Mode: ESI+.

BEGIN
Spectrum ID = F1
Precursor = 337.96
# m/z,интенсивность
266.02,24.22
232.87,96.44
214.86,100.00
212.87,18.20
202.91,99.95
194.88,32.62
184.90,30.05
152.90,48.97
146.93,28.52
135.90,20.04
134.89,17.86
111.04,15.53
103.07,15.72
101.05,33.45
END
Reads as inorganic or metal-containing ion. Retention 369 s.

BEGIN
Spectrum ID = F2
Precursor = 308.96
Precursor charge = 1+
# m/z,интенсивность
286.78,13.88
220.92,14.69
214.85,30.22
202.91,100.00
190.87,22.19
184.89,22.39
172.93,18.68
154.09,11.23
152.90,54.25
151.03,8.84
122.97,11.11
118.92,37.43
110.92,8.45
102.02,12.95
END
Reads as inorganic or metal-containing ion. Retention 293 s.

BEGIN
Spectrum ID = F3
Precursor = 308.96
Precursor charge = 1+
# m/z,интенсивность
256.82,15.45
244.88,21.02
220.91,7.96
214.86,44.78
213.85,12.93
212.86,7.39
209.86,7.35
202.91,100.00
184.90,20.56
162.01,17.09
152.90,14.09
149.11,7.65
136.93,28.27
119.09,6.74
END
Reads as inorganic or metal-containing ion. Retention 317 s.

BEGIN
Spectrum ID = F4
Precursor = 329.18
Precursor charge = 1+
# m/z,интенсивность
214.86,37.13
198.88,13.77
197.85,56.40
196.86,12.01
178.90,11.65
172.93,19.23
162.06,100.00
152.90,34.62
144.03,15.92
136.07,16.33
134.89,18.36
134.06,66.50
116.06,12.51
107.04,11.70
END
Best ion formula, uncertain: C19H25N2O3+. Retention 538 s.

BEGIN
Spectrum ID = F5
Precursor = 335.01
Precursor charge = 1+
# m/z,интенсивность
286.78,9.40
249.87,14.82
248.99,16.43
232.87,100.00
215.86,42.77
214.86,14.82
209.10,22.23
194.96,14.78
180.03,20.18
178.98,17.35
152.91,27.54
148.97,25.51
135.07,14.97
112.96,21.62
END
Reads as inorganic or metal-containing ion. Retention 1233 s.

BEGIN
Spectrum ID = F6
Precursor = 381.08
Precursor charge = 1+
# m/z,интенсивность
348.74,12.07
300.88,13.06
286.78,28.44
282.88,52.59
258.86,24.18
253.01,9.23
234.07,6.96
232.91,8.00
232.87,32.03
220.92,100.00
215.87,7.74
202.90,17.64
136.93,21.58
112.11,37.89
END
Reads as inorganic or metal-containing ion. Retention 178 s.

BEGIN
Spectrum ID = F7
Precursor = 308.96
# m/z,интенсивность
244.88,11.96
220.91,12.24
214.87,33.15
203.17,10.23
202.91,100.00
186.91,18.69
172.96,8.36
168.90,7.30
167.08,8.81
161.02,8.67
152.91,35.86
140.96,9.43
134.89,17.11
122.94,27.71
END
Reads as inorganic or metal-containing ion. Retention 454 s.

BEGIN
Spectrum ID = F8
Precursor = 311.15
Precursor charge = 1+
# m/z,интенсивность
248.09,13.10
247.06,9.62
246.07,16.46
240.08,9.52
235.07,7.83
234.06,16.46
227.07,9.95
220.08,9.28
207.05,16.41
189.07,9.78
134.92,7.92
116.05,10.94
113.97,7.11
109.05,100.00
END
Best ion formula, uncertain: C19H20FN2O+. Retention 973 s.

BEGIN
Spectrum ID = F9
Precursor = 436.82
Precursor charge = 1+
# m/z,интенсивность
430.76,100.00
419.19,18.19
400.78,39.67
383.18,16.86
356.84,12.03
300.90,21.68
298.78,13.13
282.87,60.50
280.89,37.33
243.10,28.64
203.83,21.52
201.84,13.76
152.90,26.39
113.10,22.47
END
Reads as inorganic or metal-containing ion. Retention 173 s.

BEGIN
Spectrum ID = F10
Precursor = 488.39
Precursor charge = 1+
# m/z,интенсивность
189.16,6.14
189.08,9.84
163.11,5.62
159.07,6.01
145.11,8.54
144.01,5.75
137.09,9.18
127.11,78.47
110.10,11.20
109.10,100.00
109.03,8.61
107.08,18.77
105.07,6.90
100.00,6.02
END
Best ion formula, uncertain: C27H54NO6+. Retention 2227 s.

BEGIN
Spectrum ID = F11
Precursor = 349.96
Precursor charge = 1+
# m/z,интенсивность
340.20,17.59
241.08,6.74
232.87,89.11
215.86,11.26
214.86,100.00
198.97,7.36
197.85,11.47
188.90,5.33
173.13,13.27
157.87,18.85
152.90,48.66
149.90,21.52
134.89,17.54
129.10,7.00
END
Reads as inorganic or metal-containing ion. Retention 94 s.

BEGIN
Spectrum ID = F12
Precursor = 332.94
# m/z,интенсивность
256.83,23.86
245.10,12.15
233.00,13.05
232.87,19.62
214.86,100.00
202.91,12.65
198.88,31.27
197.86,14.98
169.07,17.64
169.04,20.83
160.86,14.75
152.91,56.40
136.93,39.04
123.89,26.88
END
Reads as inorganic or metal-containing ion. Retention 499 s.

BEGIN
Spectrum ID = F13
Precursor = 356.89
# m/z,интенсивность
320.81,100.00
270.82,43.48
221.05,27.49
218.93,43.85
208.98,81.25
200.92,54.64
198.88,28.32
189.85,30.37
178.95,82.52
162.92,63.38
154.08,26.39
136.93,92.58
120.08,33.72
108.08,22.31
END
Reads as inorganic or metal-containing ion. Retention 278 s.

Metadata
Source: Homo sapiens
Acquired on: 6530 QTOF
Sample: time: 0 h
Title: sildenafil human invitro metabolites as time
